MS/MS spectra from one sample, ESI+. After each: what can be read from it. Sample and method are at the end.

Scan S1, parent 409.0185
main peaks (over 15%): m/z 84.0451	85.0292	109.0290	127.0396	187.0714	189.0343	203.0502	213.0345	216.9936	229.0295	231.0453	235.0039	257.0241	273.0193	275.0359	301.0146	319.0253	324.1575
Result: Fragments with one fitting formula: 127.0396 C6H7O3+, 109.0290 C6H5O2+, 85.0292 C4H5O2+, 84.0451 C4H6NO+. Possible markers: 84.0451 (glutamate or glutamine fragment). Elutes at 157 s.

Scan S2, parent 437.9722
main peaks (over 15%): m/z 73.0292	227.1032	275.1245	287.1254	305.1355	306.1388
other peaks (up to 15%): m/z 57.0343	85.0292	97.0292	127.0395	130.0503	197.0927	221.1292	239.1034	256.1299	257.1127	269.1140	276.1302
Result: Fragments with one fitting formula: 130.0503 C5H8NO3+, 97.0292 C5H5O2+, 85.0292 C4H5O2+, 73.0292 C3H5O2+, 57.0343 C3H5O+. Elutes at 159 s.

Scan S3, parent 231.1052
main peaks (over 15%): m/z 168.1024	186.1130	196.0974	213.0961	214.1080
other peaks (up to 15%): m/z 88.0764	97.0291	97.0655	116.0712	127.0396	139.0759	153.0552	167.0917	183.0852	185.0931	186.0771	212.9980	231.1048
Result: Composition C10H16NO5+; not identified further. The selected precursor is its M+1 isotope peak. Elutes at 160 s.

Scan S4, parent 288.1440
main peaks (over 15%): m/z 70.0659 [C4H8N+]	97.0291 [C5H5O2+]	108.0450 [C6H6NO+]	126.0555 [C6H8NO2+]	141.1027	144.0660 [C6H10NO3+]	169.0977	270.0985	270.1364	288.1456 [precursor]
other peaks (up to 15%): m/z 72.0816 [C4H10N+]	85.0292 [C4H5O2+]	173.0926	181.0975	191.1029	242.1049	252.0871	271.1298
Result: Tentative composition C13H22NO6+. (p = 0.51). Elutes at 160 s.

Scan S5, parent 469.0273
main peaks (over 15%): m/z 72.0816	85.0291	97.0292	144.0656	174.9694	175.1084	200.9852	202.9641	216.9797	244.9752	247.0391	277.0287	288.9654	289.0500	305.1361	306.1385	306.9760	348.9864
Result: Neutral losses: C6H10O5 to 306.9760, C6H12O6 to 288.9654. Fragments with one fitting formula: 144.0656 C6H10NO3+, 97.0292 C5H5O2+, 85.0291 C4H5O2+, 72.0816 C4H10N+. Elutes at 159 s.

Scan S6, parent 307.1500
main peaks (over 15%): m/z 72.0816 [C4H10N+]	84.0815 [C5H10N+]	126.0919 [C7H12NO+]	160.0974 [C7H14NO3+]	163.0186	174.1129 [C8H16NO3+]	174.1321	187.0185	213.1239 [C10H17N2O3+ loss of C2H6O4]	223.1449	243.0998	253.1553	289.1124	290.1250 [C12H20NO7+ loss of NH3]
other peaks (up to 15%): m/z 70.0658 [C4H8N+]	97.0291 [C5H5O2+]	144.0662 [C6H10NO3+]	234.9882
Result: Tentative composition C12H23N2O7+. (p = 0.72). Elutes at 158 s.

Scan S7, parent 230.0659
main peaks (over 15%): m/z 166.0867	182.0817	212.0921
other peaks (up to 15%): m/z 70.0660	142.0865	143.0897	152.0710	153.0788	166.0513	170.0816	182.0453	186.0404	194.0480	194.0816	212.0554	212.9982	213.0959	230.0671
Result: Composition C9H12NO6+; not identified further. This scan alone may not settle the call. Elutes at 157 s.

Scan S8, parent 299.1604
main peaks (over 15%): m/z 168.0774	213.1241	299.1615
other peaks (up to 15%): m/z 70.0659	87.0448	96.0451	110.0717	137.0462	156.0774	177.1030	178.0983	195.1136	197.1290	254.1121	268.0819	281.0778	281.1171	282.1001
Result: Tentative composition C14H23N2O5+. Elutes at 160 s.

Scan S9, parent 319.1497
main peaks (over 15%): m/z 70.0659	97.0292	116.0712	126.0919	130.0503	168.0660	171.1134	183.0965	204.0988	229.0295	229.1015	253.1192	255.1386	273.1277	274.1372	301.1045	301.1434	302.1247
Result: Neutral losses: NH3 to 302.1247, C8H13NO5 to 116.0712. Fragments with one fitting formula: 171.1134 C8H15N2O2+, 168.0660 C8H10NO3+, 130.0503 C5H8NO3+, 126.0919 C7H12NO+, 116.0712 C5H10NO2+, 97.0292 C5H5O2+, 70.0659 C4H8N+. Possible markers: 70.0659 (proline immonium). Elutes at 159 s.

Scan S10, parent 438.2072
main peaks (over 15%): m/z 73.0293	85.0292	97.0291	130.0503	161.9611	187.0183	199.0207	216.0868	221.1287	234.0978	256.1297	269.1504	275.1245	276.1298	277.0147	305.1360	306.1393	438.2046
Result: Fragments with one fitting formula: 130.0503 C5H8NO3+, 97.0291 C5H5O2+, 85.0292 C4H5O2+, 73.0293 C3H5O2+. Elutes at 158 s.

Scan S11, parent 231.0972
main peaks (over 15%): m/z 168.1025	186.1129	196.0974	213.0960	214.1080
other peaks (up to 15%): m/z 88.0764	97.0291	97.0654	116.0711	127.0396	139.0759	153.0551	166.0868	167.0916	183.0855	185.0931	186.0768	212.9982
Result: Ion C9H15N2O5+, likely [M+H]+ of C9H14N2O5; structure open. Much of the strong signal is not assigned to this ion. Elutes at 160 s.

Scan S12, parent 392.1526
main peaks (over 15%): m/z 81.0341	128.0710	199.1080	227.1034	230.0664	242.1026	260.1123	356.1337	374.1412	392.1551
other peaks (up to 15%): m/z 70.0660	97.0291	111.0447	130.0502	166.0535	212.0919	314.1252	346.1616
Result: Neutral losses: 2 H2O to 356.1337, C5H8O4 to 260.1123. Fragments with one fitting formula: 130.0502 C5H8NO3+, 128.0710 C6H10NO2+, 111.0447 C6H7O2+, 97.0291 C5H5O2+, 81.0341 C5H5O+, 70.0660 C4H8N+. Elutes at 157 s.

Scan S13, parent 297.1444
main peaks (over 15%): m/z 150.0919 [C9H12NO+]	297.1462 [precursor]
other peaks (up to 15%): m/z 70.0659 [C4H8N+]	81.0341 [C5H5O+]	84.0817 [C5H10N+]	97.0290 [C5H5O2+]	111.0446 [C6H7O2+]	127.0393 [C6H7O3+]	153.0413	168.0660 [C8H10NO3+]	169.0079	187.0195	196.0968 [C10H14NO3+]	198.0767 [C9H12NO4+ loss of C5H9NO]	207.1131 [C11H15N2O2+ loss of C3H6O3]	279.0955	279.1365	280.1215
Result: Tentative composition C14H21N2O5+. May be an in-source fragment. (p = 0.72). Elutes at 160 s.

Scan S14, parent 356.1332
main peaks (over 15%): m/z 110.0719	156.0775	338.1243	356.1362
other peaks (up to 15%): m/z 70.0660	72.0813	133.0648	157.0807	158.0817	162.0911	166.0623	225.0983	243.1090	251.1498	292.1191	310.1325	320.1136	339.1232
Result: Tentative composition C17H18N5O4+. Elutes at 160 s.

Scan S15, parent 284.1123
main peaks (over 15%): m/z 152.0572	284.1141 [precursor]
other peaks (up to 15%): m/z 69.0343 [C4H5O+]	70.0659 [C4H8N+]	81.0343 [C5H5O+]	84.0450 [C4H6NO+]	97.0292 [C5H5O2+]	109.0290 [C6H5O2+]	110.0721	127.0395 [C6H7O3+]	128.0712 [C6H10NO2+]	130.0505 [C5H8NO3+]	218.0459 [C11H8NO4+ loss of C2H10O2]	238.0706	248.0542	252.0879 [C12H14NO5+ loss of CH4O]	266.0620	266.1009
Result: Tentative composition C13H18NO6+. Another ion of the same compound would help confirm this. (p = 0.59). Elutes at 160 s.

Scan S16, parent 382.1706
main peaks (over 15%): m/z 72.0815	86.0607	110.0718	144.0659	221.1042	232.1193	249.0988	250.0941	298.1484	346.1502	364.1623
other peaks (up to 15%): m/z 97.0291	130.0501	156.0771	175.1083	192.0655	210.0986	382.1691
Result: Tentative formulas, best first: C16H24N5O6+, score 0.12. Neutral losses: H2O to 364.1623, 2 H2O to 346.1502. Fragments with one fitting formula: 156.0771 C6H10N3O2+, 144.0659 C6H10NO3+, 130.0501 C5H8NO3+, 110.0718 C5H8N3+, 97.0291 C5H5O2+, 86.0607 C4H8NO+, 72.0815 C4H10N+. Possible markers: 110.0718 (histidine immonium). Elutes at 157 s.

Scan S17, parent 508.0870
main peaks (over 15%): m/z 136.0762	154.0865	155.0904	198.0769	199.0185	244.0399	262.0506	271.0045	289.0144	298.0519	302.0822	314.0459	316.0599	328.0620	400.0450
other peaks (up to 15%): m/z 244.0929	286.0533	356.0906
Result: Tentative formulas, best first: C25H18NO11+, score 0.77. Fragments with one fitting formula: 136.0762 C8H10NO+. Possible markers: 136.0762 (tyrosine immonium). Elutes at 157 s.

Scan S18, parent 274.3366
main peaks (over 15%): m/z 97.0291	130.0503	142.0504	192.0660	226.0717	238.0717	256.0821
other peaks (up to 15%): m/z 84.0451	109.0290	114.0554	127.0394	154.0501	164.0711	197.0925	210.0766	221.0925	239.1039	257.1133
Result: No confident match or formula. Elutes at 160 s.

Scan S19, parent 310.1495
main peaks (over 15%): m/z 97.0291 [C5H5O2+]	130.0505 [C5H8NO3+]	150.0918 [C9H12NO+]	212.0918 [C10H14NO4+ loss of C2H10O4]	238.0718	258.0291	292.1156
other peaks (up to 15%): m/z 81.0344 [C5H5O+]	84.0452 [C4H6NO+]	114.0558 [C5H8NO2+]	127.0398 [C6H7O3+]	130.0868 [C6H12NO2+]	142.0507 [C6H8NO3+]	194.0819 [C10H12NO3+]	274.1300 [C12H20NO6+ loss of 2 H2O]	293.1157	294.0295	300.0403
Result: Tentative composition C12H24NO8+. (p = 0.56). Elutes at 157 s.

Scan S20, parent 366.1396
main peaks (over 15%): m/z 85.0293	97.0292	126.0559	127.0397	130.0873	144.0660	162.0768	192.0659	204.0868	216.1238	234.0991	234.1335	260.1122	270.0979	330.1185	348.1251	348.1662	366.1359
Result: Neutral losses: C5H8O4 to 234.0991. Fragments with one fitting formula: 162.0768 C6H12NO4+, 144.0660 C6H10NO3+, 130.0873 C6H12NO2+, 127.0397 C6H7O3+, 126.0559 C6H8NO2+, 97.0292 C5H5O2+, 85.0293 C4H5O2+. Elutes at 160 s.

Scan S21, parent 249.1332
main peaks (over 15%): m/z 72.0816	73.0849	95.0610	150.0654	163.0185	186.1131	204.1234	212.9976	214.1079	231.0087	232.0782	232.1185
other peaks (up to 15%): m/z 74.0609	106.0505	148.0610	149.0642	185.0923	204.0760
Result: Neutral losses: C2H7N to 204.0760. Fragments with one fitting formula: 95.0610 C5H7N2+, 74.0609 C3H8NO+, 72.0816 C4H10N+. Elutes at 158 s.

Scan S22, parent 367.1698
main peaks (over 15%): m/z 72.0817 [C4H10N+]	85.0292 [C4H5O2+]	97.0291 [C5H5O2+]	109.0291 [C6H5O2+]	127.0396 [C6H7O3+]	130.0866 [C6H12NO2+]	145.0504 [C6H9O4+]	205.1189 [C8H17N2O4+]	216.1234 [C10H18NO4+]	234.1343 [C10H20NO5+]	236.0788	283.1298 [C13H19N2O5+ loss of CH8O4]
other peaks (up to 15%): m/z 69.0342 [C4H5O+]	70.0658 [C4H8N+]	99.0444 [C5H7O2+]	128.0710 [C6H10NO2+]	150.0911 [C9H12NO+]	331.1513 [C14H23N2O7+ loss of 2 H2O]
Result: Tentative composition C14H27N2O9+. This scan alone may not settle the call. (p = 0.73). Elutes at 158 s.

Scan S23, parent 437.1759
main peaks (over 15%): m/z 73.0292 [C3H5O2+]	257.1127	275.1245 [C11H19N2O6+]	287.1251 [C12H19N2O6+]	305.1354 [C12H21N2O7+]
other peaks (up to 15%): m/z 57.0344 [C3H5O+]	85.0292 [C4H5O2+]	97.0291 [C5H5O2+]	127.0395 [C6H7O3+]	130.0503 [C5H8NO3+]	197.0927 [C9H13N2O3+]	209.0928	221.0928 [C11H13N2O3+]	227.1030 [C10H15N2O4+]	239.0750	239.1034 [C11H15N2O4+]	269.1137 [C12H17N2O5+]	305.0887 [C12H17O9+]
Result: Ion C17H29N2O11+, likely [M+H]+ of C17H28N2O11; structure open. (p = 0.72). Elutes at 159 s.

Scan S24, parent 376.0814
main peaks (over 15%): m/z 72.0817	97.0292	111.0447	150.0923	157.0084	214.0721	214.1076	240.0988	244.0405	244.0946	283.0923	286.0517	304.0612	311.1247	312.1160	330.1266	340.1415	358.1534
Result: Neutral losses: C5H8O4 to 244.0405. Fragments with one fitting formula: 150.0923 C9H12NO+, 111.0447 C6H7O2+, 97.0292 C5H5O2+, 72.0817 C4H10N+. Elutes at 160 s.

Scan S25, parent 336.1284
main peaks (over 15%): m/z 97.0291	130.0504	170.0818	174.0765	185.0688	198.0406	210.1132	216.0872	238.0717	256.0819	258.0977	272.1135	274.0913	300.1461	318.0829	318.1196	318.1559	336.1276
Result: Neutral losses: H2O to 318.1196, CH2O2 + H2O to 272.1135, C6H10O5 to 174.0765. Fragments with one fitting formula: 170.0818 C8H12NO3+, 130.0504 C5H8NO3+, 97.0291 C5H5O2+. Elutes at 158 s.

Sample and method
Source given for the study: cereal vinegar sediment (food)
Mass spectrometer: Q Exactive HF-X
Sample: extract: 80% methanol; material: cereal vinegar sediment; method: positive mode, HSS T3, Q Exactive HF-X
Title: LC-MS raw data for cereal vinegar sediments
